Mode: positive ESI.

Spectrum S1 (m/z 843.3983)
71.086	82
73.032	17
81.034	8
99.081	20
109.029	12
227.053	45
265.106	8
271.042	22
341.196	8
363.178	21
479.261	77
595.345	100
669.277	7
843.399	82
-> Fragments with one fitting formula: 109.029 C6H5O2+, 99.081 C6H11O+, 81.034 C5H5O+. Formula: undetermined. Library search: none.

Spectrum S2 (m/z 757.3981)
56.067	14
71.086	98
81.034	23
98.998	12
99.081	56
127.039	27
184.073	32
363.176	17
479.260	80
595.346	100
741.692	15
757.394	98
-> Neutral losses: C6H10O5 to 595.346. Fragments with one fitting formula: 99.081 C6H11O+, 81.034 C5H5O+. Formula: undetermined. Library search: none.

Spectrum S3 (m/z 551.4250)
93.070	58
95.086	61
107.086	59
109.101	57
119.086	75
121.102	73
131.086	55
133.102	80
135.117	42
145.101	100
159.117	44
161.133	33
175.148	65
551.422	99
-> Fragments with one fitting formula: 161.133 C12H17+, 159.117 C12H15+, 145.101 C11H13+, 135.117 C10H15+, 133.102 C10H13+, 131.086 C10H11+, 121.102 C9H13+, 119.086 C9H11+, 109.101 C8H13+, 107.086 C8H11+, 93.070 C7H9+. Formula: undetermined. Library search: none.

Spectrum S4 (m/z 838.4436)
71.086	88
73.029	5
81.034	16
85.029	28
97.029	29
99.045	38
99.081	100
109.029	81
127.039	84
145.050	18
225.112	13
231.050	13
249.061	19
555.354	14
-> Fragments with one fitting formula: 145.050 C6H9O4+, 127.039 C6H7O3+, 109.029 C6H5O2+, 99.081 C6H11O+, 99.045 C5H7O2+, 97.029 C5H5O2+, 81.034 C5H5O+. Formula: undetermined. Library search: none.

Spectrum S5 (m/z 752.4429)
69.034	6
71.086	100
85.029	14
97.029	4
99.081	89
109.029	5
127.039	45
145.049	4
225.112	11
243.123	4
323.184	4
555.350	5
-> Best ion formula, uncertain: C36H66NO15+.
Peak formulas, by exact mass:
69.034 C4H5O+
71.086 C5H11+
85.029 C4H5O2+
97.029 C5H5O2+
99.081 C6H11O+
109.029 C6H5O2+
127.039 C6H7O3+
225.112 C12H17O4+
